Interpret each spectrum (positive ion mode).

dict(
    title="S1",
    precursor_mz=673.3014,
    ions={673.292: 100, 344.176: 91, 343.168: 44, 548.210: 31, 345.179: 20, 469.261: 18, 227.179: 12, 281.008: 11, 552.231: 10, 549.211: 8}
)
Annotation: Not annotated. RT 241 s.

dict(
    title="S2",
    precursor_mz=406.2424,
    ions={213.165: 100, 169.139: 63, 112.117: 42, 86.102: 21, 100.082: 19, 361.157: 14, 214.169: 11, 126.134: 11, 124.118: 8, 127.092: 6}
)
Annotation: Ion formula probably C17H37NNaO8+. This ion alone may not settle the call. Much of the strong signal is not assigned to this ion. RT 249 s.

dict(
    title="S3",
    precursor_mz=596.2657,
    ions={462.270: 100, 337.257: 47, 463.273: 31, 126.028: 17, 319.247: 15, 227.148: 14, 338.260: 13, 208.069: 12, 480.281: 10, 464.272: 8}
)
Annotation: [M+H]+ of C26H45NO10S2; a weak lead is 3-Sulfocholyltaurine, CC(CCC(=O)NCCS(=O)(=O)O)C1CCC2C3C(O)CC4CC(OS(=O)(=O)O)CCC4(C)C3CC(O)C12C or something close to it. (p = 0.53). RT 251 s.
Fragment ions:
464.272 C22H42NO7S+
227.148 C13H23OS+
Chance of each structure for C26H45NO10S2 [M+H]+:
3-Sulfocholyltaurine, CC(CCC(=O)NCCS(=O)(=O)O)C1CCC2C3C(O)CC4CC(OS(=O)(=O)O)CCC4(C)C3CC(O)C12C: 40%
CC(CCC(=O)NCCS(=O)(=O)O)C1CCC2C3C(OS(=O)(=O)O)CC4CC(O)CCC4(C)C3CC(O)C12C: 13%
CC(CCC(=O)NCCS(=O)(=O)O)C1CCC2C3C(OS(=O)(=O)O)C(O)C4CC(O)CCC4(C)C3CCC12C: 6%
something else: 41%

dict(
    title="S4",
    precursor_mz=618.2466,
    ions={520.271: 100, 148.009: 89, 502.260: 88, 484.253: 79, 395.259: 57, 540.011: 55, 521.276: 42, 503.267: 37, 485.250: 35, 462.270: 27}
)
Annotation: Ion formula probably C26H46NNaO10PS+. (p = 0.58). RT 259 s.
Chance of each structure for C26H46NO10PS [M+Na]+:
CC(CCC(=O)NCCS(=O)(=O)O)C1CCC2C3C(O)CC4CC(OP(=O)(O)O)CCC4(C)C3CC(O)C12C: 14%
something else: 86%

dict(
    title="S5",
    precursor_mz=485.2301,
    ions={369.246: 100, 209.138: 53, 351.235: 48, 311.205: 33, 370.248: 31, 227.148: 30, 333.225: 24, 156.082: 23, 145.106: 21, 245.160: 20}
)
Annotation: Ion formula probably C24H38O8P+. Much of the strong signal is not assigned to this ion. RT 275 s.

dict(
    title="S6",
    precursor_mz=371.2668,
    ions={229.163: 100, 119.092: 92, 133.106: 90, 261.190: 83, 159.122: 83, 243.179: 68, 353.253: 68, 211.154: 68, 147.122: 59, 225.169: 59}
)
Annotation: No confident match or formula. RT 279 s.

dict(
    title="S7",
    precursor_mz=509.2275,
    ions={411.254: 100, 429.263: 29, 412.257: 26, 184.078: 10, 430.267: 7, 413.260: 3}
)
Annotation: Mass differences fit HPO3 to 429.263, H3PO4 to 411.254. RT 285 s.

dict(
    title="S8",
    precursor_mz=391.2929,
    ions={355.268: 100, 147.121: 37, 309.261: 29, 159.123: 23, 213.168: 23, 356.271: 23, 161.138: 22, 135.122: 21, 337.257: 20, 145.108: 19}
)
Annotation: Small ions: 145.108 C5H13N4O+. RT 291 s.

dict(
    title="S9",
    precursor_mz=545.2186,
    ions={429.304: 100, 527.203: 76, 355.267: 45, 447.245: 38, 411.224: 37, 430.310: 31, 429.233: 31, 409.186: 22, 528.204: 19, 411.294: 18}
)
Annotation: Mass differences fit H3PO4 to 447.245. RT 291 s.

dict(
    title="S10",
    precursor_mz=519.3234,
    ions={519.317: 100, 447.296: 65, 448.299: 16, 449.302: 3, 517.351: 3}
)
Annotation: Candidate ion formulas, none certain: C32H43N2O4+, score 0.11. RT 313 s.

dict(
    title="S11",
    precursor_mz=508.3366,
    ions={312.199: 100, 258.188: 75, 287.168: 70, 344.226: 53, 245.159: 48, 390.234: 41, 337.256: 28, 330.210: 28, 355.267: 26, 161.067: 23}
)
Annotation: No annotation. RT 316 s.

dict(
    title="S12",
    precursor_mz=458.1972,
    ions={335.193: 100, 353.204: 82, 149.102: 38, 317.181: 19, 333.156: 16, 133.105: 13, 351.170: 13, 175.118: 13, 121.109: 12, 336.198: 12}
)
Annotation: Mass differences fit C2H8NO4P to 317.181. RT 319 s.

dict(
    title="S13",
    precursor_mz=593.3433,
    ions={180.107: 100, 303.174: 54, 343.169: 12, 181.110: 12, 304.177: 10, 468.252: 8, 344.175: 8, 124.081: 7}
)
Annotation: The ion is C33H45N4O6+. RT 333 s.

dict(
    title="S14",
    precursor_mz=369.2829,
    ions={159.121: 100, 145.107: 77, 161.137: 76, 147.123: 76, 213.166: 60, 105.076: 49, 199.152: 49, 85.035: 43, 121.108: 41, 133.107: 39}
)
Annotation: Ion formula probably C25H37O2+. Much of the strong signal is not assigned to this ion. RT 346 s.

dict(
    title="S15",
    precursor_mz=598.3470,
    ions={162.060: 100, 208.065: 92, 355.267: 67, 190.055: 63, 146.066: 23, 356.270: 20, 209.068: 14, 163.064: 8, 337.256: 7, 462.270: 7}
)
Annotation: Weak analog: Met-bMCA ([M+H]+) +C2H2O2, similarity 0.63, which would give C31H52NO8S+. RT 361 s.

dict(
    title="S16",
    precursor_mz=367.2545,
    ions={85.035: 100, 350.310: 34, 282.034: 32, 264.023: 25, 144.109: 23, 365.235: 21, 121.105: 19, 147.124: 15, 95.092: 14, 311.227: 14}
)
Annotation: Small ions: 147.124 C5H15N4O+. RT 362 s.

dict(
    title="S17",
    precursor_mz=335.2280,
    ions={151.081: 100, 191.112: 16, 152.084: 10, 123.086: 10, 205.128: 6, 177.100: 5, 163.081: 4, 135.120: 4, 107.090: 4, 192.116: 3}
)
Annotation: Candidate ion formulas, none certain: C17H35O4S+, score 0.09. RT 366 s.

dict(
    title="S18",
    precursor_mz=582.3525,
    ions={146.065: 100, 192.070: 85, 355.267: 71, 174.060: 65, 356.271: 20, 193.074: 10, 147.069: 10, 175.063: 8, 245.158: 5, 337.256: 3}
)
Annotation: Ion formula probably C30H50N3O6S+. The selected precursor is its M+2 isotope peak. (p = 0.51). RT 380 s.

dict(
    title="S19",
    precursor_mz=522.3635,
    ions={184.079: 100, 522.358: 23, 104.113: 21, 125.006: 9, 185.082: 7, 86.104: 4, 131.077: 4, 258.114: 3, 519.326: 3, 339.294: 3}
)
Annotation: Candidate ion formulas, none certain: C30H52NO4S+, score 0.36. RT 412 s.

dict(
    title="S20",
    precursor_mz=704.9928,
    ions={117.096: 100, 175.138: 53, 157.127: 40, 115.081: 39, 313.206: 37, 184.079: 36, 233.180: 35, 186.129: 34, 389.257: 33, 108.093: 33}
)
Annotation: Candidate ion formulas, none certain: C19H22BrF3KN4O14+, score 0.50. RT 492 s.

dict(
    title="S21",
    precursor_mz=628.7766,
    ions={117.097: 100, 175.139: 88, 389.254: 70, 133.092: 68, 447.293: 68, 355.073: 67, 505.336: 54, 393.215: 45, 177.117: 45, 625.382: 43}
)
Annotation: Likely siloxane background ion. This scan alone may not settle the call. (p = 0.90). RT 543 s.

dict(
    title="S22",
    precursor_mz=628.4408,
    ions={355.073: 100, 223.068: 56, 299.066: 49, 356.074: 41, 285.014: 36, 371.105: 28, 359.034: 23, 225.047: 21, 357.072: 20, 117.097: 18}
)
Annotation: Likely siloxane background ion. (p = 0.95). RT 544 s.

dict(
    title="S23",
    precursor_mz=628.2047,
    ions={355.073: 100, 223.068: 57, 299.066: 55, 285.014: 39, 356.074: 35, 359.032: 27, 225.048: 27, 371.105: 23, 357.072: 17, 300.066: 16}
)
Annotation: Likely siloxane background ion. This scan alone may not settle the call. (p = 0.93). RT 545 s.

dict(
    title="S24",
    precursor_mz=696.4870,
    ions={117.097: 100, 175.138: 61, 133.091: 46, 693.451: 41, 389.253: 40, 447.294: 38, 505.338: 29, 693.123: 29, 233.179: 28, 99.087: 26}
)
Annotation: Not annotated. RT 561 s.

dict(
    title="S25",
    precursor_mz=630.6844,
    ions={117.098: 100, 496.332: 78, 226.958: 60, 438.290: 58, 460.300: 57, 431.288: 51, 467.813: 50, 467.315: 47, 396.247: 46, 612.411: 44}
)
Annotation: Likely inorganic or metal-containing ion. This scan alone may not settle the call. (p = 0.67). RT 697 s.

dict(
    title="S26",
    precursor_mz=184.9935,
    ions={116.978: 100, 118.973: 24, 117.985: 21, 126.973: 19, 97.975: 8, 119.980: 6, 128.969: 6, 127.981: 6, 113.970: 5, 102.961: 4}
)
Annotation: Likely inorganic or metal-containing ion. (p = 0.80). RT 743 s.

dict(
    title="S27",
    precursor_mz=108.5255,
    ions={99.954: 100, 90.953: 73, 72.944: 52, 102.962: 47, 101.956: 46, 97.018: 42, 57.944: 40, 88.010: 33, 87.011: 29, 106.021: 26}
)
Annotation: Likely inorganic or metal-containing ion. (p = 0.80). RT 744 s.

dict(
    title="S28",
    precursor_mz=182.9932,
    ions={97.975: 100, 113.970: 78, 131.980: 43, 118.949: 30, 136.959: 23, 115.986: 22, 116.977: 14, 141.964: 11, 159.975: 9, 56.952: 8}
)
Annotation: Likely inorganic or metal-containing ion. (p = 0.80). RT 749 s.

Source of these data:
Organism or sample type: Mus musculus
MS platform: impact
Run details: health: Chagas disease (infected); method: LC-MS C18 positive ESI, maXis Impact; extract: 50% methanol; latitude and longitude as deposited: 32.84 N, 117.26 W; time: day 49 post-infection; treatment: Trypanosoma cruzi infection (CL+Luc); infection phase: post; material: feces
MassIVE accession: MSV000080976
